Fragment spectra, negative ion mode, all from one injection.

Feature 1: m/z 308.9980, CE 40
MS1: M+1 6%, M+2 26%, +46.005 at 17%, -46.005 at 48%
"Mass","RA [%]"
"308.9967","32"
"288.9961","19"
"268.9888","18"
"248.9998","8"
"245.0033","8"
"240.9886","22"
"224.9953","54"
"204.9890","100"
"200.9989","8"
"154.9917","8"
Tentative composition C12H3F6O3-. A better scan would help confirm this. Confidence 0.79. Observed at 5.8 min.

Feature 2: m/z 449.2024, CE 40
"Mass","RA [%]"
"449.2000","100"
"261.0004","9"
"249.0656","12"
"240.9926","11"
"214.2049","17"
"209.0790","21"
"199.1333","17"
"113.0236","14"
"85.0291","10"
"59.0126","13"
Tentative composition C20H33O11-. The spectrum may be mixed. Observed at 5.8 min.

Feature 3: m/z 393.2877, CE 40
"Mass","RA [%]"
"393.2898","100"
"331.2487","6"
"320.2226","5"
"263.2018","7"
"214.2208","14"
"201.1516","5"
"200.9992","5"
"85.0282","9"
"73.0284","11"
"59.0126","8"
Unassigned. The spectrum may be mixed. Observed at 5.8 min.

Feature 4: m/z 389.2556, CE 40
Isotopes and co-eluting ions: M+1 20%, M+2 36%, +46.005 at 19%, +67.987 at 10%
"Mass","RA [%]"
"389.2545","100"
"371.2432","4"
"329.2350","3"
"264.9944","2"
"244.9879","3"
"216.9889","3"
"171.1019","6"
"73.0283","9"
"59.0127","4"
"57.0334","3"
Precursor loses H2O to 371.2432. Observed at 5.8 min.

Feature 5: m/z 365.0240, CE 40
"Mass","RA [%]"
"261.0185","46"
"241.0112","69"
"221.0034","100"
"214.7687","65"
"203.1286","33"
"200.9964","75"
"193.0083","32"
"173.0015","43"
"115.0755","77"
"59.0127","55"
Not annotated. The spectrum may be mixed. Observed at 5.8 min.

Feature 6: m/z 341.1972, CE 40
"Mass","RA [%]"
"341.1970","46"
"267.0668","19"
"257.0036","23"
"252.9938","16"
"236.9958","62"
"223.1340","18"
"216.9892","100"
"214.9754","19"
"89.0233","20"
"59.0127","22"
Not annotated. The spectrum may be mixed. Observed at 5.8 min.

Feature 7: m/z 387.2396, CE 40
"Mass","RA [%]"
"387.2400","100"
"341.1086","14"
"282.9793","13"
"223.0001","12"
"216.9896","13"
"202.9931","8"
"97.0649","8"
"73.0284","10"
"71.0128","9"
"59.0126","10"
No confident match or formula. The spectrum may be mixed. Observed at 5.8 min.

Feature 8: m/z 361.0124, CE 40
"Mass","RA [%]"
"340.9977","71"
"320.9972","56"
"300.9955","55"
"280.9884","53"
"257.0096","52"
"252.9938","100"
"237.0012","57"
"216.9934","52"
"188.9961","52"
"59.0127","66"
No confident match or formula. The spectrum may be mixed. Observed at 5.9 min.

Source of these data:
Sample origin: Triticum aestivum
Acquired on: Thermo Q Exactive HF-X Orbitrap
Preparation in this study: Grains (100 mg) ground in liquid nitrogen, extracted with 80% methanol, diluted to 53% methanol. Hypersil Gold C18 column, 12-min gradient, Q Exactive HF-X, positive and negative polarity.
Material: grain
Method: negative polarity, C18
Extract: 80% methanol
Strain: Zhoumai 22
Sample metadata: cultivar: ZM22
Project: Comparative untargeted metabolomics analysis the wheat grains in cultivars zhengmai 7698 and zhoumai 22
